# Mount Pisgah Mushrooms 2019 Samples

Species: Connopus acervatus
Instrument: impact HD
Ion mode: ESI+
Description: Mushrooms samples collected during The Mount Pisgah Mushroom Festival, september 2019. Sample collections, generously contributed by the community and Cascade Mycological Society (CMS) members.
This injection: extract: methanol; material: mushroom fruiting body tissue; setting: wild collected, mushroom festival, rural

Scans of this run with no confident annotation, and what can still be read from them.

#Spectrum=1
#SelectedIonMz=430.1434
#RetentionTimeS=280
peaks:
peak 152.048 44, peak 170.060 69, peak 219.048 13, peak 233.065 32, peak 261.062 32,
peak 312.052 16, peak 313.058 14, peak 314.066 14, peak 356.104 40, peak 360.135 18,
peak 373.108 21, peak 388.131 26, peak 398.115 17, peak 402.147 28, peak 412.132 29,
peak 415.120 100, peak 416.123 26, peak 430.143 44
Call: Neutral losses: H2O to 412.132, CO to 402.147, CH4O to 398.115, C2H2O to 388.131. Formula: undetermined. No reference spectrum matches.

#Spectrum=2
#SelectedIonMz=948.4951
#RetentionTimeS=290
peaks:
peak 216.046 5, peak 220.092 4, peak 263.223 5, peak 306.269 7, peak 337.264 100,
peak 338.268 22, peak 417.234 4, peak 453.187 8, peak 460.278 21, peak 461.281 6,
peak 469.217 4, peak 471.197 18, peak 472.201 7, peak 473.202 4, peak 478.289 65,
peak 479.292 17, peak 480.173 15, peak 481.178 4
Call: Ion formula probably C47H75NNaO17+.

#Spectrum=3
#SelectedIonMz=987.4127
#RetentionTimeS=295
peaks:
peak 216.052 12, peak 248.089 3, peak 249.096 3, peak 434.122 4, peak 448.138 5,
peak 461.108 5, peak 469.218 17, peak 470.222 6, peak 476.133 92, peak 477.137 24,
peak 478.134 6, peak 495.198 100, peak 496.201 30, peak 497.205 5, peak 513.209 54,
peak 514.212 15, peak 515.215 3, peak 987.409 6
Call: Ion C44H68NaO23+, likely [M+Na]+ of C44H68O23; structure open. A better scan would help confirm this.
Candidates for C44H68O23 [M+Na]+, with the chance of each: CC(O)CC(=O)OC(C)CC(=O)OC(C)CC(=O)OC(C)CC(=O)OC(C)CC(=O)OC(C)CC(=O)OC(C)CC(=O)OC(C)CC(=O)OC(C)CC(=O)OC(C)CC(=O)OC(C)CC(=O)O (in silico) 10%; none of these 90%
Annotated peaks: 987.409: precursor; 513.209: C26H34NaO9+; 461.108: C22H21O11+

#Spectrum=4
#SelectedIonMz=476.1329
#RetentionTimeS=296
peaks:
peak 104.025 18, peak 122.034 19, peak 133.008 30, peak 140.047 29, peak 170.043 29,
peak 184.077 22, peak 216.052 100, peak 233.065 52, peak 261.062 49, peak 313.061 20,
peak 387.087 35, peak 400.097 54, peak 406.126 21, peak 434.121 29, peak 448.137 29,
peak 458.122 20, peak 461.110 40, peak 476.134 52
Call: Neutral losses: H2O to 458.122, CO to 448.137, C2H2O to 434.121. Formula: undetermined. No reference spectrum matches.

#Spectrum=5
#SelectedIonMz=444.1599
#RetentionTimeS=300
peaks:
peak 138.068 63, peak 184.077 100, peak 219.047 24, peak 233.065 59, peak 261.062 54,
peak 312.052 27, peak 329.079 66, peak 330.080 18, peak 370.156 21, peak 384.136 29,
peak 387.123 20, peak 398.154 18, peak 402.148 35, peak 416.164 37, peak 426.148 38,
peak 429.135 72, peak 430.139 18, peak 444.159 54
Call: Neutral losses: H2O to 426.148, CO to 416.164, C2H2O to 402.148, C2H4O2 to 384.136. Formula: undetermined. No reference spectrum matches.

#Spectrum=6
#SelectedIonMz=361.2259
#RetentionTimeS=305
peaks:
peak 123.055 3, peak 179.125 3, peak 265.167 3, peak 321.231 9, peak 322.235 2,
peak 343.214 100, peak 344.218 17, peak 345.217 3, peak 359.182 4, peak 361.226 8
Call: Neutral losses: H2O to 343.214. Formula candidates: C18H34ClN2O3+ 0.08. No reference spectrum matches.

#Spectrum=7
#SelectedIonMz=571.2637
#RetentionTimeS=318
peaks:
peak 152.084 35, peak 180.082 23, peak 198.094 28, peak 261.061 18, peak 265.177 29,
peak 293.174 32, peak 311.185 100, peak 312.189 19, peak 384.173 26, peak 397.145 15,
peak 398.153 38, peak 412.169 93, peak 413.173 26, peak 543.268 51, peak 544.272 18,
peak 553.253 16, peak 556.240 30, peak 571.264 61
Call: Neutral losses: H2O to 553.253, CO to 543.268. Formula: undetermined. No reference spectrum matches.

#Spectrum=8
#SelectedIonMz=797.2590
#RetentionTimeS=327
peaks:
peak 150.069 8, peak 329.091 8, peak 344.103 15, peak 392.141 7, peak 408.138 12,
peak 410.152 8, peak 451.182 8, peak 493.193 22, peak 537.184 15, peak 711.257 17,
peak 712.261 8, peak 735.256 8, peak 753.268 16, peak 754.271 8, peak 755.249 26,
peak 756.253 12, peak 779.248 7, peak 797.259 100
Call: Neutral losses: H2O to 779.248, C2H2O to 755.249, CO2 to 753.268, C3H2O3 to 711.257. Formula: undetermined. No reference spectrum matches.
